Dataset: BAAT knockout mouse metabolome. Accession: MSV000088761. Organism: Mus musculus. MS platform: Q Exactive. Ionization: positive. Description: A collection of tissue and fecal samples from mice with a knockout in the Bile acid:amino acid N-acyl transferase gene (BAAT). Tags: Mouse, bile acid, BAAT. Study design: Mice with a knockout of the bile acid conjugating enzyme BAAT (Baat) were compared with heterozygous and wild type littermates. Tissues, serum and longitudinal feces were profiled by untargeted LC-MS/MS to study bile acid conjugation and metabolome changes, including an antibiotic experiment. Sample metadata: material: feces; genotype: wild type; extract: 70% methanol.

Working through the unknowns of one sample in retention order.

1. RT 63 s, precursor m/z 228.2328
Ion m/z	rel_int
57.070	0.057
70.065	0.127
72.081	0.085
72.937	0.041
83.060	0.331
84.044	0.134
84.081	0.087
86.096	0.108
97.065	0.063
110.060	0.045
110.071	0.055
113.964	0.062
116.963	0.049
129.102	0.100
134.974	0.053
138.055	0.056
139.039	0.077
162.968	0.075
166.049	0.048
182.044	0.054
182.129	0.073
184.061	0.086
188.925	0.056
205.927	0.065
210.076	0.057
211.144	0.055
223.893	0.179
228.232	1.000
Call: Small ions: 86.096 C5H12N+, 84.081 C5H10N+, 72.081 C4H10N+, 70.065 C4H8N+, 57.070 C4H9+. Possible markers: 86.096 (leucine or isoleucine immonium), 84.081 (lysine or pipecolate immonium), 70.065 (proline immonium).

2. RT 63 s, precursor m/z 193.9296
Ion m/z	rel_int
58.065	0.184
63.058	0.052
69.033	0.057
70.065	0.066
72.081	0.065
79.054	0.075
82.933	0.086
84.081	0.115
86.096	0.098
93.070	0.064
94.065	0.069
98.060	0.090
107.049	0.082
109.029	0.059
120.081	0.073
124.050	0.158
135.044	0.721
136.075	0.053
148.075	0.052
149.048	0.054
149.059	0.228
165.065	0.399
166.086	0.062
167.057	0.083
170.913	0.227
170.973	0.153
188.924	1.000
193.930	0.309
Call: Unassigned.

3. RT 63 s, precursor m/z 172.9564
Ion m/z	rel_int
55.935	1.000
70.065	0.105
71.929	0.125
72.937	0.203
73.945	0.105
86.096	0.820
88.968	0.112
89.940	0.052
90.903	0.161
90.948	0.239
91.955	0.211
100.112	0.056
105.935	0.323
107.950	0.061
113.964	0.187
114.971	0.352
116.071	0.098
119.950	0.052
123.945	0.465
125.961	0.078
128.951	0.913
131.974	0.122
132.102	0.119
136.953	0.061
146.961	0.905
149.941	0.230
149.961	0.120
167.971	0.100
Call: Likely inorganic or metal-containing ion. (p = 0.80)

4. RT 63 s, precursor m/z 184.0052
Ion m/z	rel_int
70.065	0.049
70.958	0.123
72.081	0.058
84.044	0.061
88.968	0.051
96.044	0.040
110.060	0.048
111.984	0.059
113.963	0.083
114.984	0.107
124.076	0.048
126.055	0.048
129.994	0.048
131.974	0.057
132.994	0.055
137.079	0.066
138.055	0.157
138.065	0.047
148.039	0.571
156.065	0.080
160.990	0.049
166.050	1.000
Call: Unassigned.

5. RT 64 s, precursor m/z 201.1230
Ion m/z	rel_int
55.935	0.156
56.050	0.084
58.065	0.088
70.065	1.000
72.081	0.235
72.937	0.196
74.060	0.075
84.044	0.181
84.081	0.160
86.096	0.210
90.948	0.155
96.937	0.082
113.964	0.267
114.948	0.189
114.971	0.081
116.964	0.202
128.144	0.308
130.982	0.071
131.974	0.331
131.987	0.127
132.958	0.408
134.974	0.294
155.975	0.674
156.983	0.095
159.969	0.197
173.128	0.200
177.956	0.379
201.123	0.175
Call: Ion formula probably C9H17N2O3+. Some main peaks are unassigned, so the spectrum may be mixed.

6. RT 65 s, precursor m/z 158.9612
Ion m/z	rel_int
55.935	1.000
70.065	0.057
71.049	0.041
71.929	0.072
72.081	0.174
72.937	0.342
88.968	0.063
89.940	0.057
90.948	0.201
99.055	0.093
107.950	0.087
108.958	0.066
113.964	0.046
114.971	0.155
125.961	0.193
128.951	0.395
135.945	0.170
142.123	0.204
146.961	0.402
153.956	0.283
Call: Likely inorganic or metal-containing ion. (p = 0.80)

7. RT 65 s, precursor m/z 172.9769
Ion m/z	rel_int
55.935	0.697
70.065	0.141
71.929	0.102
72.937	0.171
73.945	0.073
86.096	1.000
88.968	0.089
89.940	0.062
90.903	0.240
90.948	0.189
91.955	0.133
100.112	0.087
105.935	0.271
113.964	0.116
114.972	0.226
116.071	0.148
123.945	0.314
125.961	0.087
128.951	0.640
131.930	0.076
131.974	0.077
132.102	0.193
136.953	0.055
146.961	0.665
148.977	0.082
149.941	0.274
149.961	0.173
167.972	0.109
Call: Likely inorganic or metal-containing ion. (p = 0.80)

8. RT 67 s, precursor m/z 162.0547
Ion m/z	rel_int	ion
56.049	0.016
58.943	0.032
72.044	0.015
73.028	0.022	C3H5O2+ (C6H3N lost)
75.945	0.018
84.044	0.040
86.060	0.019
89.039	0.017	C7H5+ (C2H3NO2 lost)
91.054	0.015	C7H7+ (C2HNO2 lost)
98.060	0.017
100.075	0.018
105.006	0.016
106.065	0.047	C7H8N+ (C2O2 lost)
107.049	0.028	C7H7O+ (C2HNO lost)
114.127	0.017
114.956	0.024
115.131	0.026
116.049	0.109	C8H6N+ (CH2O2 lost)
116.071	0.033
116.972	0.167
117.980	0.152
120.066	0.020
120.080	0.016
134.060	0.198	C8H8NO+ (CO lost)
144.045	0.112	C9H6NO+ (H2O lost)
152.846	0.014
162.055	1.000	C9H8NO2+ (precursor)
Call: Ion C9H8NO2+, likely [M+H]+ of C9H7NO2; structure open. Class: Quinolines and derivatives. (p = 0.89).
Possible structures for C9H7NO2 [M+H]+ (probability): 0.06 Quinoline-4,8-diol, Oc1ccnc2c(O)cccc12; 0.05 quinoline-2,6-diol, Oc1ccc2nc(O)ccc2c1; 0.04 1,5-isoquinolinediol, O=c1[nH]ccc2c(O)cccc12; 0.04 4,6-Dihydroxyquinoline, O=c1cc[nH]c2ccc(O)cc12; 0.81 not listed

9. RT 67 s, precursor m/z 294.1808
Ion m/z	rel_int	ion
84.081	1.000	C5H10N+
88.039	0.075	C3H6NO2+
120.081	0.129	C8H10N+
129.102	0.112	C6H13N2O+
144.102	0.053	C7H14NO2+
276.143	0.075
277.155	0.059	C15H21N2O3+ (NH3 lost)
294.180	0.161	C15H24N3O3+ (precursor)
Call: Tentatively Lysylphenylalanine, NCCCCC(N)C(=O)NC(Cc1ccccc1)C(=O)O or a related isomer (C15H23N3O3, [M+H]+). Class: Carboxylic acids and derivatives. (p = 0.57).
Possible structures for C15H23N3O3 [M+H]+ (probability): 0.57 Lysylphenylalanine, NCCCCC(N)C(=O)NC(Cc1ccccc1)C(=O)O; 0.06 phenylalanyllysine, NCCCCC(NC(=O)C(N)Cc1ccccc1)C(=O)O; 0.37 not listed

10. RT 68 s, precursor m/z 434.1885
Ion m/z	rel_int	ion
57.070	0.047	C4H9+
58.065	0.027	C3H8N+
70.065	0.070	C4H8N+
71.085	0.068	C5H11+
72.081	0.228	C4H10N+
84.081	0.068	C5H10N+
85.101	0.048	C6H13+
98.096	0.026	C6H12N+
107.994	0.048	C2H6NS2+
110.096	0.032	C7H12N+
112.039	0.081	C5H6NO2+
112.112	0.082	C7H14N+
127.087	0.238	C6H11N2O+
129.138	0.026	C7H17N2+
149.023	0.057	C8H5O3+
151.086	0.025	C8H11N2O+
159.058	0.038	C6H11N2OS+
169.097	0.238	C8H13N2O2+
183.113	0.026	C9H15N2O2+
201.069	0.156
235.057	0.025
240.171	0.027	C12H22N3O2+
257.196	0.026	C12H25N4O2+
272.142	0.023	C12H22N3O2S+
323.156	0.046	C12H27N4O2S2+
392.176	0.024
416.179	0.034	C17H30N5O3S2+ (H2O lost)
434.188	1.000	C17H32N5O4S2+ (precursor)
Call: Ion formula probably C17H32N5O4S2+. (p = 0.64)

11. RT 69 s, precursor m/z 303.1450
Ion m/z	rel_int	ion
70.065	0.213	C4H8N+
72.081	0.041	C4H10N+
83.060	0.122	C4H7N2+
86.096	0.089	C5H12N+
93.044	0.078	C5H5N2+
110.071	1.000	C5H8N3+
133.061	0.054	C4H9N2O3+
142.086	0.100	C7H12NO2+
143.118	0.042	C7H15N2O+
156.077	0.045	C6H10N3O2+
170.081	0.053	C8H12NO3+
226.893	0.044
285.136	0.073
303.145	0.130	C15H19N4O3+ (precursor)
Call: Tentatively Histidinyl-Phenylalanine, NC(Cc1cnc[nH]1)C(=O)NC(Cc1ccccc1)C(=O)O or a related isomer (C15H18N4O3, [M+H]+). Class: Carboxylic acids and derivatives. (p = 0.52).
Possible structures for C15H18N4O3 [M+H]+ (probability): 0.34 Histidinyl-Phenylalanine, NC(Cc1cnc[nH]1)C(=O)NC(Cc1ccccc1)C(=O)O; 0.05 Phe-his, NC(Cc1ccccc1)C(=O)NC(Cc1cnc[nH]1)C(=O)O; 0.61 not listed

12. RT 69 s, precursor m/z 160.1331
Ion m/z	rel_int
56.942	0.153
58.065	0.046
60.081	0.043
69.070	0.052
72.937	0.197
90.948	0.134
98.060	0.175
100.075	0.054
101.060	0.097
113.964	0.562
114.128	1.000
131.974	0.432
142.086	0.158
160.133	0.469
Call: The ion is C8H18NO2+.

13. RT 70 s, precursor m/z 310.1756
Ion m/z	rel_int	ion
70.065	1.000	C4H8N+
84.044	0.043	C4H6NO+
98.060	0.129	C5H8NO+
116.071	0.188	C5H10NO2+
121.028	0.068	C7H5O2+
126.055	0.134	C6H8NO2+
167.034	0.051	C8H7O4+
195.112	0.095	C10H15N2O2+
213.123	0.464	C10H17N2O3+ (C5H7NO lost)
274.092	0.055
310.177	0.333	C15H24N3O4+ (precursor)
Call: Likely Pro-Pro-Pro, O=C(O)C1CCCN1C(=O)C1CCCN1C(=O)C1CCCN1 or a close isomer (C15H23N3O4, [M+H]+). Class: Polypeptides. (p = 0.79).
Possible structures for C15H23N3O4 [M+H]+ (probability): 0.79 Pro-Pro-Pro, O=C(O)C1CCCN1C(=O)C1CCCN1C(=O)C1CCCN1; 0.21 not listed

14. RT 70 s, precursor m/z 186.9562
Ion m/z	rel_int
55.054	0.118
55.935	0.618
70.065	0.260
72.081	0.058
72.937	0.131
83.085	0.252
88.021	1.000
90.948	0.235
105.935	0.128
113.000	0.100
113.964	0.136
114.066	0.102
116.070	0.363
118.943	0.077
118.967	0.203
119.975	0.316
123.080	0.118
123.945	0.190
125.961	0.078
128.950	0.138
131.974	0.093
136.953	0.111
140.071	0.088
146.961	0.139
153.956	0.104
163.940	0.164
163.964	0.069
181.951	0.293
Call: Likely inorganic or metal-containing ion. (p = 0.80)

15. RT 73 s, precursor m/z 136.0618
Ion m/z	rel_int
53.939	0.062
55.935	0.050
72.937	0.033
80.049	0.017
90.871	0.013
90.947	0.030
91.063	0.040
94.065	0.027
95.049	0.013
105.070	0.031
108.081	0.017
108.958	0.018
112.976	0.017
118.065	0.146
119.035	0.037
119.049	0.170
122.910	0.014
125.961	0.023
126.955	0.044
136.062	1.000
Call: Ion formula probably C5H6N5+.

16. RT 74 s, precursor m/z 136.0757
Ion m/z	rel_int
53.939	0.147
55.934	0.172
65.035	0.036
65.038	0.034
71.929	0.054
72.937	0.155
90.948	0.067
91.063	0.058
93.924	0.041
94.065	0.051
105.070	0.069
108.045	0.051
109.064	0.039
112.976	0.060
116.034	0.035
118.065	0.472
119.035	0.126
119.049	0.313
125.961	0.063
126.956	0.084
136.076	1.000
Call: The ion is C8H10NO+. Possibly formed in the source.

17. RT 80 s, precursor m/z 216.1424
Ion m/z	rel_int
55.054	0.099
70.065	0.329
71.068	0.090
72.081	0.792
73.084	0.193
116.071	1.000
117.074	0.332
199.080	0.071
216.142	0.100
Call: Likely Valylproline, CC(C)C(N)C(=O)N1CCCC1C(=O)O or a close isomer (C10H18N2O3, [M+H]+). Class: Carboxylic acids and derivatives. The selected precursor is its M+1 isotope peak. (p = 0.71)

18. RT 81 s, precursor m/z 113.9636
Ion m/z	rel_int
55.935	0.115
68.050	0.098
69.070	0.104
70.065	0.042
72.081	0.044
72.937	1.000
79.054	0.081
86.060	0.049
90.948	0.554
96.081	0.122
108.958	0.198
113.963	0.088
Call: Reads as iron adduct ion (FeC2H4NO+). (p = 0.97)

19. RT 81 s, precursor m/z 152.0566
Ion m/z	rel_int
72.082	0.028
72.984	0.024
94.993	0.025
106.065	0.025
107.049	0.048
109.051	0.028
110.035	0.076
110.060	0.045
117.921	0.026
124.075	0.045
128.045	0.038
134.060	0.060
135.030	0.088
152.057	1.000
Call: The ion is C5H6N5O+.
